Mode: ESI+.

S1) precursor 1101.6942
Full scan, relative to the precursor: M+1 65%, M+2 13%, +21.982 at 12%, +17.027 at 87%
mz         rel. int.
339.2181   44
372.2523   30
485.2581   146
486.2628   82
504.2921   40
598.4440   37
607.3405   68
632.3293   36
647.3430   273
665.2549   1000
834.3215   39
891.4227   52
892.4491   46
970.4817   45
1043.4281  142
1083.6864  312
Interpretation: [M+H]+ of C60H92N8O11; a weak lead is Aureobasidin A, CCC(C)C1NC(=O)C2CCCN2C(=O)C(Cc2ccccc2)N(C)C(=O)C(Cc2ccccc2)NC(=O)C(C(C)C)N(C)C(=O)C(C(C)CC)OC(=O)C(C(C)(C)O)N(C)C(=O)C(CC(C)C)NC(=O)C(C(C)C)N(C)C1=O or something close to it. This scan alone may not settle the call. Elutes at 11.9 min. CE 35.
Assigned peaks: 1083.6864: C60H91N8O10+ loss of H2O | 665.2549: C32H37N6O10+
Chance of each structure for C60H92N8O11 [M+H]+: Aureobasidin A, CCC(C)C1NC(=O)C2CCCN2C(=O)C(Cc2ccccc2)N(C)C(=O)C(Cc2ccccc2)NC(=O)C(C(C)C)N(C)C(=O)C(C(C)CC)OC(=O)C(C(C)(C)O)N(C)C(=O)C(CC(C)C)NC(=O)C(C(C)C)N(C)C1=O, p=0.52 | CCC(C)C1OC(=O)C(C(C)(C)O)N(C)C(=O)C(CC(C)C)NC(=O)C(C(C)C)N(C)C(=O)C(CC(C)C)NC(=O)C2CCCN2C(=O)C(Cc2ccccc2)N(C)C(=O)C(Cc2ccccc2)NC(=O)C(C(C)C)N(C)C1=O, p=0.07 | CCC(C)C1NC(=O)C2CCCN2C(=O)C(Cc2ccccc2)N(C)C(=O)C(Cc2ccccc2)NC(=O)C(C(C)C)N(C)C(=O)C(C(C)CC)OC(=O)C(C(O)CC)N(C)C(=O)C(CC(C)C)NC(=O)C(C(C)C)N(C)C1=O, p=0.05 | CCC(C)C1NC(=O)C2CCCN2C(=O)C(Cc2ccccc2)N(C)C(=O)C(Cc2ccccc2)NC(=O)C(C(C)C)N(C)C(=O)C(C(C)CC)OC(=O)C(C(C)CO)N(C)C(=O)C(CC(C)C)NC(=O)C(C(C)C)N(C)C1=O, p=0.03 | not listed, p=0.33

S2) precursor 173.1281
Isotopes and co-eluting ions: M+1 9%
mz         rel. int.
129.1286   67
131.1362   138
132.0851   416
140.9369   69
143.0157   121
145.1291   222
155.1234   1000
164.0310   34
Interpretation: Ion formula probably C8H17N2O2+. Another ion of the same compound would help confirm this. Much of the strong signal is not assigned to this ion. Elutes at 12.1 min. CE 35.

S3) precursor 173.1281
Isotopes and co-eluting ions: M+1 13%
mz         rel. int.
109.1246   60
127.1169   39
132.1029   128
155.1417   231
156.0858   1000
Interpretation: The ion is C8H17N2O2+. This scan alone may not settle the call. Much of the strong signal is not assigned to this ion. Elutes at 11.9 min. CE 35.

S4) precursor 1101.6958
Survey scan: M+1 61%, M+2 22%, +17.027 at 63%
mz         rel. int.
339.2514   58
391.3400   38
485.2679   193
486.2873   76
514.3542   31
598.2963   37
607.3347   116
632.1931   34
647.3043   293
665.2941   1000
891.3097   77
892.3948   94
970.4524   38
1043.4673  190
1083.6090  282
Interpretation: [M+H]+ of C60H92N8O11; a weak lead is Aureobasidin A, CCC(C)C1NC(=O)C2CCCN2C(=O)C(Cc2ccccc2)N(C)C(=O)C(Cc2ccccc2)NC(=O)C(C(C)C)N(C)C(=O)C(C(C)CC)OC(=O)C(C(C)(C)O)N(C)C(=O)C(CC(C)C)NC(=O)C(C(C)C)N(C)C1=O or something close to it. This scan alone may not settle the call. Elutes at 12.0 min. CE 35.
Chance of each structure for C60H92N8O11 [M+H]+: Aureobasidin A, CCC(C)C1NC(=O)C2CCCN2C(=O)C(Cc2ccccc2)N(C)C(=O)C(Cc2ccccc2)NC(=O)C(C(C)C)N(C)C(=O)C(C(C)CC)OC(=O)C(C(C)(C)O)N(C)C(=O)C(CC(C)C)NC(=O)C(C(C)C)N(C)C1=O, p=0.52 | CCC(C)C1OC(=O)C(C(C)(C)O)N(C)C(=O)C(CC(C)C)NC(=O)C(C(C)C)N(C)C(=O)C(CC(C)C)NC(=O)C2CCCN2C(=O)C(Cc2ccccc2)N(C)C(=O)C(Cc2ccccc2)NC(=O)C(C(C)C)N(C)C1=O, p=0.10 | CCC(C)C1N=C(O)C2CCCN2C(=O)C(C(O)c2ccccc2)N(C)C(=O)C(Cc2ccccc2)N=C(O)C(C(C)C)N(C)C(=O)C(C(C)CC)OC(=O)C(C(C)C)N(C)C(=O)C(CC(C)C)N=C(O)C(C(C)C)N(C)C1=O, p=0.04 | CCC(C)C1NC(=O)C2CCCN2C(=O)C(Cc2ccccc2)N(C)C(=O)C(Cc2ccccc2)NC(=O)C(C(C)C)N(C)C(=O)C(C(C)CC)OC(=O)C(C(O)CC)N(C)C(=O)C(CC(C)C)NC(=O)C(C(C)C)N(C)C1=O, p=0.04 | CCC(C)C1NC(=O)C2CCCN2C(=O)C(Cc2ccccc2)N(C)C(=O)C(Cc2ccccc2)NC(=O)C(C(C)C)N(C)C(=O)C(C(C)CC)OC(=O)C(C(C)CO)N(C)C(=O)C(CC(C)C)NC(=O)C(C(C)C)N(C)C1=O, p=0.03 | not listed, p=0.27

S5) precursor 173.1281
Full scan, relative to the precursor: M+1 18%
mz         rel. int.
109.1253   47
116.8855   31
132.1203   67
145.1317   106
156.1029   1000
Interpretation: Ion formula probably C8H17N2O2+. Elutes at 12.0 min. CE 35.
Assigned peaks: 156.1029: C8H14NO2+ loss of NH3

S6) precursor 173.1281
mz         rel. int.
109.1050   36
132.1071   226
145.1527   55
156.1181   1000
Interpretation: Ion formula probably C8H17N2O2+. This scan alone may not settle the call. Much of the strong signal is not assigned to this ion. Elutes at 11.8 min. CE 35.

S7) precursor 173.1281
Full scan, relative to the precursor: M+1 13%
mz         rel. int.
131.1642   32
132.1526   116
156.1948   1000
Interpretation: The ion is C8H17N2O2+. This scan alone may not settle the call. Much of the strong signal is not assigned to this ion. Elutes at 12.0 min. CE 35.

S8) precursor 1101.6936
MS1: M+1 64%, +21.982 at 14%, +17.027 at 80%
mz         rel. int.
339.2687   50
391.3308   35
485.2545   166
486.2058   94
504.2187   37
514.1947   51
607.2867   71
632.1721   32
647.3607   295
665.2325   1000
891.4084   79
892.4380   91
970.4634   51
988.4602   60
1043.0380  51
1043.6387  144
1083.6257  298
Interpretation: [M+H]+ of C60H92N8O11; a weak lead is Aureobasidin A, CCC(C)C1NC(=O)C2CCCN2C(=O)C(Cc2ccccc2)N(C)C(=O)C(Cc2ccccc2)NC(=O)C(C(C)C)N(C)C(=O)C(C(C)CC)OC(=O)C(C(C)(C)O)N(C)C(=O)C(CC(C)C)NC(=O)C(C(C)C)N(C)C1=O or something close to it. Elutes at 12.0 min. CE 35.
Assigned peaks: 1043.6387: C58H87N6O11+ loss of C2H6N2 | 665.2325: C30H33N8O10+
Chance of each structure for C60H92N8O11 [M+H]+: Aureobasidin A, CCC(C)C1NC(=O)C2CCCN2C(=O)C(Cc2ccccc2)N(C)C(=O)C(Cc2ccccc2)NC(=O)C(C(C)C)N(C)C(=O)C(C(C)CC)OC(=O)C(C(C)(C)O)N(C)C(=O)C(CC(C)C)NC(=O)C(C(C)C)N(C)C1=O, p=0.56 | not listed, p=0.44

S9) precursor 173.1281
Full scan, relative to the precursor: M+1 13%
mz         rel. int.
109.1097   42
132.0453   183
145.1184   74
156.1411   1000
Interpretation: Ion formula probably C8H17N2O2+. This scan alone may not settle the call. Much of the strong signal is not assigned to this ion. Elutes at 11.9 min. CE 35.

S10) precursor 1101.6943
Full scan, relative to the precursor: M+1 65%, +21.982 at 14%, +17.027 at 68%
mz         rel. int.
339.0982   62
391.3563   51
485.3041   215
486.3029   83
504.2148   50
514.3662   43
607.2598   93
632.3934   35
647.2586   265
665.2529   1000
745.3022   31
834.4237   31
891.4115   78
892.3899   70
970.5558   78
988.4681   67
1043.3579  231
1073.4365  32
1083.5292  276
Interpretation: [M+H]+ of C60H92N8O11; a weak lead is Aureobasidin A, CCC(C)C1NC(=O)C2CCCN2C(=O)C(Cc2ccccc2)N(C)C(=O)C(Cc2ccccc2)NC(=O)C(C(C)C)N(C)C(=O)C(C(C)CC)OC(=O)C(C(C)(C)O)N(C)C(=O)C(CC(C)C)NC(=O)C(C(C)C)N(C)C1=O or something close to it. Elutes at 11.8 min. CE 35.
Assigned peaks: 665.2529: C32H37N6O10+
Chance of each structure for C60H92N8O11 [M+H]+: Aureobasidin A, CCC(C)C1NC(=O)C2CCCN2C(=O)C(Cc2ccccc2)N(C)C(=O)C(Cc2ccccc2)NC(=O)C(C(C)C)N(C)C(=O)C(C(C)CC)OC(=O)C(C(C)(C)O)N(C)C(=O)C(CC(C)C)NC(=O)C(C(C)C)N(C)C1=O, p=0.56 | not listed, p=0.44

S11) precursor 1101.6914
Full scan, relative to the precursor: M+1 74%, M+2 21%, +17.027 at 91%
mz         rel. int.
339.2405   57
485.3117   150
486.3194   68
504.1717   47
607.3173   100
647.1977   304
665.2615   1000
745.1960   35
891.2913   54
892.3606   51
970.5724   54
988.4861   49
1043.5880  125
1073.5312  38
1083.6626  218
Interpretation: [M+H]+ of C60H92N8O11; a weak lead is Aureobasidin A, CCC(C)C1NC(=O)C2CCCN2C(=O)C(Cc2ccccc2)N(C)C(=O)C(Cc2ccccc2)NC(=O)C(C(C)C)N(C)C(=O)C(C(C)CC)OC(=O)C(C(C)(C)O)N(C)C(=O)C(CC(C)C)NC(=O)C(C(C)C)N(C)C1=O or something close to it. Elutes at 12.0 min. CE 35.
Assigned peaks: 647.1977: C32H31N4O11+
Chance of each structure for C60H92N8O11 [M+H]+: Aureobasidin A, CCC(C)C1NC(=O)C2CCCN2C(=O)C(Cc2ccccc2)N(C)C(=O)C(Cc2ccccc2)NC(=O)C(C(C)C)N(C)C(=O)C(C(C)CC)OC(=O)C(C(C)(C)O)N(C)C(=O)C(CC(C)C)NC(=O)C(C(C)C)N(C)C1=O, p=0.56 | not listed, p=0.44

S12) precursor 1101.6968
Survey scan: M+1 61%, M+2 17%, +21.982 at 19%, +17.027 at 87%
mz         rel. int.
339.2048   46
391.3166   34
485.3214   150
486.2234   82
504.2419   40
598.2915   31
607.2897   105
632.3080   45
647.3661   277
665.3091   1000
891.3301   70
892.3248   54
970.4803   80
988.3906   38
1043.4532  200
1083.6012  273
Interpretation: [M+H]+ of C60H92N8O11; a weak lead is Aureobasidin A, CCC(C)C1NC(=O)C2CCCN2C(=O)C(Cc2ccccc2)N(C)C(=O)C(Cc2ccccc2)NC(=O)C(C(C)C)N(C)C(=O)C(C(C)CC)OC(=O)C(C(C)(C)O)N(C)C(=O)C(CC(C)C)NC(=O)C(C(C)C)N(C)C1=O or something close to it. This scan alone may not settle the call. Elutes at 11.9 min. CE 35.
Chance of each structure for C60H92N8O11 [M+H]+: Aureobasidin A, CCC(C)C1NC(=O)C2CCCN2C(=O)C(Cc2ccccc2)N(C)C(=O)C(Cc2ccccc2)NC(=O)C(C(C)C)N(C)C(=O)C(C(C)CC)OC(=O)C(C(C)(C)O)N(C)C(=O)C(CC(C)C)NC(=O)C(C(C)C)N(C)C1=O, p=0.52 | CCC(C)C1OC(=O)C(C(C)(C)O)N(C)C(=O)C(CC(C)C)NC(=O)C(C(C)C)N(C)C(=O)C(CC(C)C)NC(=O)C2CCCN2C(=O)C(Cc2ccccc2)N(C)C(=O)C(Cc2ccccc2)NC(=O)C(C(C)C)N(C)C1=O, p=0.07 | CCC(C)C1NC(=O)C2CCCN2C(=O)C(Cc2ccccc2)N(C)C(=O)C(Cc2ccccc2)NC(=O)C(C(C)C)N(C)C(=O)C(C(C)CC)OC(=O)C(C(O)CC)N(C)C(=O)C(CC(C)C)NC(=O)C(C(C)C)N(C)C1=O, p=0.05 | CCC(C)C1NC(=O)C2CCCN2C(=O)C(Cc2ccccc2)N(C)C(=O)C(Cc2ccccc2)NC(=O)C(C(C)C)N(C)C(=O)C(C(C)CC)OC(=O)C(C(C)CO)N(C)C(=O)C(CC(C)C)NC(=O)C(C(C)C)N(C)C1=O, p=0.03 | not listed, p=0.33

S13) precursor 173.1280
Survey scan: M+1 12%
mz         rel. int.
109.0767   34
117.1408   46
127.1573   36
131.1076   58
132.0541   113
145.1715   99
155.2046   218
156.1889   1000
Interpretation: Ion formula probably C8H17N2O2+. Another ion of the same compound would help confirm this. Much of the strong signal is not assigned to this ion. Elutes at 12.1 min. CE 35.

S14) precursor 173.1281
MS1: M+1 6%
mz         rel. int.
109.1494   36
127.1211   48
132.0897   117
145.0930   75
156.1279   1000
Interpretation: The ion is C8H17N2O2+. This scan alone may not settle the call. Much of the strong signal is not assigned to this ion. Elutes at 12.0 min. CE 35.

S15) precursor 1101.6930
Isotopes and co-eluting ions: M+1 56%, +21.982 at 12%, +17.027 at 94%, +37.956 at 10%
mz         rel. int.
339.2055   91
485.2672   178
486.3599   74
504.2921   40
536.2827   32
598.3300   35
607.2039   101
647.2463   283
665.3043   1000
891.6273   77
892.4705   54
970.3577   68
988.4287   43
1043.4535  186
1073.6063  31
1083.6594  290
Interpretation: [M+H]+ of C60H92N8O11; a weak lead is Aureobasidin A, CCC(C)C1NC(=O)C2CCCN2C(=O)C(Cc2ccccc2)N(C)C(=O)C(Cc2ccccc2)NC(=O)C(C(C)C)N(C)C(=O)C(C(C)CC)OC(=O)C(C(C)(C)O)N(C)C(=O)C(CC(C)C)NC(=O)C(C(C)C)N(C)C1=O or something close to it. This scan alone may not settle the call. Elutes at 11.9 min. CE 35.
Assigned peaks: 607.2039: C30H31N4O10+
Chance of each structure for C60H92N8O11 [M+H]+: Aureobasidin A, CCC(C)C1NC(=O)C2CCCN2C(=O)C(Cc2ccccc2)N(C)C(=O)C(Cc2ccccc2)NC(=O)C(C(C)C)N(C)C(=O)C(C(C)CC)OC(=O)C(C(C)(C)O)N(C)C(=O)C(CC(C)C)NC(=O)C(C(C)C)N(C)C1=O, p=0.52 | CCC(C)C1OC(=O)C(C(C)(C)O)N(C)C(=O)C(CC(C)C)NC(=O)C(C(C)C)N(C)C(=O)C(CC(C)C)NC(=O)C2CCCN2C(=O)C(Cc2ccccc2)N(C)C(=O)C(Cc2ccccc2)NC(=O)C(C(C)C)N(C)C1=O, p=0.07 | CCC(C)C1NC(=O)C2CCCN2C(=O)C(Cc2ccccc2)N(C)C(=O)C(Cc2ccccc2)NC(=O)C(C(C)C)N(C)C(=O)C(C(C)CC)OC(=O)C(C(O)CC)N(C)C(=O)C(CC(C)C)NC(=O)C(C(C)C)N(C)C1=O, p=0.05 | CCC(C)C1NC(=O)C2CCCN2C(=O)C(Cc2ccccc2)N(C)C(=O)C(Cc2ccccc2)NC(=O)C(C(C)C)N(C)C(=O)C(C(C)CC)OC(=O)C(C(C)CO)N(C)C(=O)C(CC(C)C)NC(=O)C(C(C)C)N(C)C1=O, p=0.03 | not listed, p=0.33

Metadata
Organism listed for the study: Brassica oleracea var. capitata
Instrument: LTQ-FT (Thermo Fisher Scientific)
This injection: organism: Brassica oleracea var. capitata; cultivar: Satsuki Jouou; tissue: leaf
Data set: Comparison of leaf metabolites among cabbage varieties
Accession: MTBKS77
